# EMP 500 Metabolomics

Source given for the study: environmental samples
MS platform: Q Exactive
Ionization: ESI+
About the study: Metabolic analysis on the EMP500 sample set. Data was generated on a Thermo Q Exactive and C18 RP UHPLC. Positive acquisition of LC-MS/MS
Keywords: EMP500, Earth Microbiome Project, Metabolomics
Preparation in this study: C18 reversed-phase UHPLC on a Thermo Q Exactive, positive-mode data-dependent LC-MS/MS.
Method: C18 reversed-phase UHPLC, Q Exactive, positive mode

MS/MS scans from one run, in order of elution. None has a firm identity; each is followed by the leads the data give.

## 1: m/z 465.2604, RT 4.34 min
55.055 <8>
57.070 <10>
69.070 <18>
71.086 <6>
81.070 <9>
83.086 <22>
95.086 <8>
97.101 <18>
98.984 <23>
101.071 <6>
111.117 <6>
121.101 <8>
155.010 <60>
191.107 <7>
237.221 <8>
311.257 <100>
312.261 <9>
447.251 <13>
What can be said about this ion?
A weak lead: LPG 16:1, C22H43O9P, [M+H-H2O]+.
Annotated peaks: 447.251 C22H40O7P+ loss of H2O | 311.257 C19H35O3+ loss of C3H7O5P | 237.221 C16H29O+ | 191.107 C12H15O2+ | 155.010 C3H8O5P+ | 121.101 C9H13+ | 111.117 C8H15+ | 98.984 H4O4P+ | 97.101 C7H13+ | 95.086 C7H11+ | 83.086 C6H11+ | 81.070 C6H9+ | 71.086 C5H11+ | 69.070 C5H9+ | 57.070 C4H9+ | 55.055 C4H7+

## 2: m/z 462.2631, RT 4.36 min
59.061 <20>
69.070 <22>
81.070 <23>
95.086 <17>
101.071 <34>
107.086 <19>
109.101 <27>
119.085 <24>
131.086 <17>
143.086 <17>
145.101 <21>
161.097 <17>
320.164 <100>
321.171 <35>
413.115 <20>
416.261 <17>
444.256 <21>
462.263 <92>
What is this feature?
Fragments with one fitting formula: 145.101 C11H13+, 143.086 C11H11+, 131.086 C10H11+, 119.085 C9H11+, 109.101 C8H13+, 107.086 C8H11+, 101.071 C4H9N2O+, 95.086 C7H11+, 81.070 C6H9+, 69.070 C5H9+, 59.061 C2H7N2+.

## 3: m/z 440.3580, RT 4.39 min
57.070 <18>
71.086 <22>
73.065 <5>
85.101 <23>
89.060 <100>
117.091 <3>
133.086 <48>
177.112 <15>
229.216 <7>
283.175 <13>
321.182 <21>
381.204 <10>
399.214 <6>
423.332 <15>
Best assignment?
Tentatively CCCCCCCCCCOCCOCCOCCOCCOCCOCCO or a related isomer (C22H46O7, [M+NH4]+). Likely class: Organooxygen compounds.
Annotated peaks: 423.332 C22H47O7+ loss of NH3 | 283.175 C12H27O7+ loss of C10H23N | 229.216 C14H29O2+ | 177.112 C8H17O4+ | 133.086 C6H13O3+ | 89.060 C4H9O2+ | 85.101 C6H13+ | 73.065 C4H9O+ | 71.086 C5H11+ | 57.070 C4H9+
Structure candidates for C22H46O7 [M+NH4]+, most likely first: CCCCCCCCCCOCCOCCOCCOCCOCCOCCO, p=63% | CC(C)CCCCCCCOCCOCCOCCOCCOCCOCCO, p=6% | something else, p=31%
